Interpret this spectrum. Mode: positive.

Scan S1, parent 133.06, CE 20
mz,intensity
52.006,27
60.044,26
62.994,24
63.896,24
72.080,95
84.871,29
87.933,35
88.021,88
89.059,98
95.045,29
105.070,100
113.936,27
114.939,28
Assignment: No confident formula. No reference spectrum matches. Observed at 0.1 min.

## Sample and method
Instrument: Thermo LTQ XL
Method: reversed phase C18 UPLC, LTQ XL
Run type: pooled QC
This injection: chromatography: Reversed phase; ACQUITY UPLC BEH C18 (50 x 2.1mm,1.7um); material: Lung
Data set: Tissue Lipidomic Profiling for Detection of Non-Small Cell Lung Cancer
